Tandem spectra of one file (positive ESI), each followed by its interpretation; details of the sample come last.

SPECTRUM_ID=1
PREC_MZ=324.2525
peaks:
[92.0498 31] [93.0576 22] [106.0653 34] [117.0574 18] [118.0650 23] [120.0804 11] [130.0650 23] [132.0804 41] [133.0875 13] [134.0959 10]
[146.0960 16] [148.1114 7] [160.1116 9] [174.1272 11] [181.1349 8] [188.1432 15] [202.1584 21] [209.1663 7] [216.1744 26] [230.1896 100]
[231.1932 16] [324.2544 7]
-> Ion C19H34NO3+, likely [M+H]+ of C19H33NO3; structure open. Confidence 0.81. Eluted at 7.4 min.
Assigned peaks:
324.2544: C19H34NO3+ (precursor)
130.0650: C9H8N+
118.0650: C8H8N+
117.0574: C8H7N+•
106.0653: C7H8N+
93.0576: C6H7N+•
92.0498: C6H6N+

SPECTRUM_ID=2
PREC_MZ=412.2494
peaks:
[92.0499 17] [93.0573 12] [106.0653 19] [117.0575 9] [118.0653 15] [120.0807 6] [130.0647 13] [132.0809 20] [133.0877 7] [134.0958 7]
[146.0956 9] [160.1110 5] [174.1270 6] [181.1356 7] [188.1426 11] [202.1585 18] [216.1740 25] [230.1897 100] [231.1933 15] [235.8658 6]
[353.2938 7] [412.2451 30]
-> Low-mass fragments fit 130.0647 C9H8N+, 118.0653 C8H8N+, 106.0653 C7H8N+, 92.0499 C6H6N+. Eluted at 7.4 min.

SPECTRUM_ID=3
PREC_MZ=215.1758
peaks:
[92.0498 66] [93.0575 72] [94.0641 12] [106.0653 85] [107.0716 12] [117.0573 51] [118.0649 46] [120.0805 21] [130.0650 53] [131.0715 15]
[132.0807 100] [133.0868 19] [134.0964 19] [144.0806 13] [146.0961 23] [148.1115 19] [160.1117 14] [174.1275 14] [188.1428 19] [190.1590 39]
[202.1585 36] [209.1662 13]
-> Best ion formula, uncertain: C11H23N2O2+. Eluted at 7.3 min.

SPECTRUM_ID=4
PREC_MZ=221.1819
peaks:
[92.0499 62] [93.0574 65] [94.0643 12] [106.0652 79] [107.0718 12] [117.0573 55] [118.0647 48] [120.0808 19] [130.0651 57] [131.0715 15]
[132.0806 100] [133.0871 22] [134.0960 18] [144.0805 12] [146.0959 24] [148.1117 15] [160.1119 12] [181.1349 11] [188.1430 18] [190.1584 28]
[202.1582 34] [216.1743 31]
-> No confident match or formula. Eluted at 7.4 min.

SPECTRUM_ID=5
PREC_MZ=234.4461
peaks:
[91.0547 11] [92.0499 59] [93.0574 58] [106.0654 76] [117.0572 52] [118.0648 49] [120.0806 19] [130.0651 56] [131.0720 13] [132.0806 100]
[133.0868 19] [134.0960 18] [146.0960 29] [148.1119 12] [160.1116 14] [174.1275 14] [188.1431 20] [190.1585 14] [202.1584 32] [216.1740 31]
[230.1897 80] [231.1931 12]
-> Unknown. Eluted at 7.4 min.

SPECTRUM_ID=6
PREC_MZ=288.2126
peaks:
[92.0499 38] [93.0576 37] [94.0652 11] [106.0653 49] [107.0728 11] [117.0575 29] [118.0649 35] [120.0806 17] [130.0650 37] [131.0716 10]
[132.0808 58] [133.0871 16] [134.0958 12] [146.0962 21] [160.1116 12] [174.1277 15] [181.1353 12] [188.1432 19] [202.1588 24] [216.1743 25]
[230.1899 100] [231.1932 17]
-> No confident match or formula. Eluted at 7.3 min.

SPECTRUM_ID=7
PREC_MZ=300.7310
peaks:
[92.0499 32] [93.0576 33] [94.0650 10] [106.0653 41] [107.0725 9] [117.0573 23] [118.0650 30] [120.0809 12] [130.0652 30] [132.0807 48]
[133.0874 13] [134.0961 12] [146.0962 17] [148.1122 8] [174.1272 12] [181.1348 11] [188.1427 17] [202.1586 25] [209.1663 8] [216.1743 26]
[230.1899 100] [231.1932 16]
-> Low-mass fragments fit 94.0650 C6H8N+, 92.0499 C6H6N+. Eluted at 7.3 min.

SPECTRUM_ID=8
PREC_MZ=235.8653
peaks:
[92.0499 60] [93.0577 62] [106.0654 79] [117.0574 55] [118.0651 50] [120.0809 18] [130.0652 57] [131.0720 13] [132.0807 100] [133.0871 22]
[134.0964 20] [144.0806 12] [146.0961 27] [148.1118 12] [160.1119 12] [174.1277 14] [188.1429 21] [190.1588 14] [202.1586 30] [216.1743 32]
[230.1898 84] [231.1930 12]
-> Not annotated. Eluted at 7.4 min.

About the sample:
Organism: Lamellodysidea (sponge)
Extract: dichloromethane-methanol (1:1)
Material: frozen sponge tissue
Setting: Solomon Islands
Method: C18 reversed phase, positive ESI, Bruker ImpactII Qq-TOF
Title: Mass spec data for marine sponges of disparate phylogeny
Tags: Marine sponge, Natural products
Accession: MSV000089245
